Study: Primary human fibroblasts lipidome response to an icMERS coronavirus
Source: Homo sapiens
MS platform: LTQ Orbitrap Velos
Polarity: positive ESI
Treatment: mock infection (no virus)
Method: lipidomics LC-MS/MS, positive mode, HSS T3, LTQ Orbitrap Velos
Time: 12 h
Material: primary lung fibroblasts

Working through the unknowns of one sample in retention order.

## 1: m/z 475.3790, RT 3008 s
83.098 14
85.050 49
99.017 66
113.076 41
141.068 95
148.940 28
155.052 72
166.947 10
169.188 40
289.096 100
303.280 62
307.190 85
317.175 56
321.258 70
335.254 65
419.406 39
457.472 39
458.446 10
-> Tentative composition C30H51O4+. A better scan would help confirm this. Some main peaks are unassigned, so the spectrum may be mixed.

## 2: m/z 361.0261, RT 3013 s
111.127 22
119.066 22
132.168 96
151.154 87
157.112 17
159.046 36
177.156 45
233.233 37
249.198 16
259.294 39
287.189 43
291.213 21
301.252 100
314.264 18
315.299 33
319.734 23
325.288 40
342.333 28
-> Unknown.

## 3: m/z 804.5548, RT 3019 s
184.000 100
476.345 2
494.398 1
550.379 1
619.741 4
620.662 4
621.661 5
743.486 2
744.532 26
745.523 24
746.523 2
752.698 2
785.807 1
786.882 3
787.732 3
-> Tentative composition C46H79NO8P+. A better scan would help confirm this.

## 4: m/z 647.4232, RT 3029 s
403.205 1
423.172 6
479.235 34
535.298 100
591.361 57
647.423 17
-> Tentative formulas, best first: C30H63O14+ (96% of fragment height). If right, neutral C30H62O14, [M+H]+. Mass differences fit C4H8 to 591.361.

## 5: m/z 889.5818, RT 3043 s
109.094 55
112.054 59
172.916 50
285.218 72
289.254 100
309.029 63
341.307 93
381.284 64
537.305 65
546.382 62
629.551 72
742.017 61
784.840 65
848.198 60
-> Fragments: 629.551 C41H73O4+, 381.284 C19H41O7+, 341.307 C21H41O3+, 289.254 C20H33O+. C47H86O13P+; most likely C47H85O13P as [M+H]+. No structure assigned.

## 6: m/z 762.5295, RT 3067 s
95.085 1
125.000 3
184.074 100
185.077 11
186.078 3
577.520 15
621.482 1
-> C40H77NO10P+; most likely C40H76NO10P as [M+H]+. No structure assigned. Class: Glycerophospholipids. Estimated probability 0.96.

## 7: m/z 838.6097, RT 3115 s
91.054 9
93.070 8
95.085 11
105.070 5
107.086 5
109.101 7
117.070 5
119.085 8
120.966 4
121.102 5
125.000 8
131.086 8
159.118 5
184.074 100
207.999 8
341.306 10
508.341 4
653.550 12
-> Low-mass fragments fit 131.086 C10H11+, 119.085 C9H11+, 117.070 C9H9+, 109.101 C8H13+, 107.086 C8H11+, 95.085 C7H11+, 93.070 C7H9+, 91.054 C7H7+.

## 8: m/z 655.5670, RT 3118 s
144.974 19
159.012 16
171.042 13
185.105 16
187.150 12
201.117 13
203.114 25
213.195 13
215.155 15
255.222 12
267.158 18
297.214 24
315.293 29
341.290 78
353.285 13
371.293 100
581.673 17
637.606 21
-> Composition C43H75O4+; not identified further. A better scan would help confirm this. Some main peaks are unassigned, so the spectrum may be mixed.

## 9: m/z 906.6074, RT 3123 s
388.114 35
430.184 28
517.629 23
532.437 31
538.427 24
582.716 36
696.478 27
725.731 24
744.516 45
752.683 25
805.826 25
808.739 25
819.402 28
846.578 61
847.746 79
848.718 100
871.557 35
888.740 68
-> Tentative composition C47H89NO13P+. This ion alone may not settle the call.

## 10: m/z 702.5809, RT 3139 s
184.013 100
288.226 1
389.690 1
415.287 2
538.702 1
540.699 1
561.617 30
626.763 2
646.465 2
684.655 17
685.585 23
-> Tentative composition C40H78NO8+. The selected precursor is its M+2 isotope peak.

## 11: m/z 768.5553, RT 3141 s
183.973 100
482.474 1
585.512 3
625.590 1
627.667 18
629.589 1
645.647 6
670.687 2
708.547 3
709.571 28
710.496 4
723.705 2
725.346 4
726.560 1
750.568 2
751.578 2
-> Tentative composition C43H79NO8P+. A better scan would help confirm this. Some main peaks are unassigned, so the spectrum may be mixed.

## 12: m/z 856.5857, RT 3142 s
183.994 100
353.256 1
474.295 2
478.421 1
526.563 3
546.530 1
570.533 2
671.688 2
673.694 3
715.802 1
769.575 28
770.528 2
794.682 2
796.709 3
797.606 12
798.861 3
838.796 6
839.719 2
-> A weak lead: PC 42:9, C50H82NO8P, [M+H]+. Estimated probability 0.51.

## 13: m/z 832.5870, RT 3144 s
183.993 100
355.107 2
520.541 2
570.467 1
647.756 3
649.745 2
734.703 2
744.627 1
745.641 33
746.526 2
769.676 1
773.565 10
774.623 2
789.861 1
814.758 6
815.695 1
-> Tentative composition C48H83NO8P+. A better scan would help confirm this. Estimated probability 0.72.

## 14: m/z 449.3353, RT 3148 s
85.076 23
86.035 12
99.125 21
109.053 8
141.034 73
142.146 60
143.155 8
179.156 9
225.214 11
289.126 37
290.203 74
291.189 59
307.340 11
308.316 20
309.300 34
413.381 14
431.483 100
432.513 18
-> Mass differences fit C2H8NO4P to 308.316. Low-mass fragments fit 143.155 C8H19N2+, 85.076 C4H9N2+.

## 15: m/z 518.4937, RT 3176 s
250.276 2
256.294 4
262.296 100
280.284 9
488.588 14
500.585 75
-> Composition C34H64NO2+; not identified further. A better scan would help confirm this. Some main peaks are unassigned, so the spectrum may be mixed.
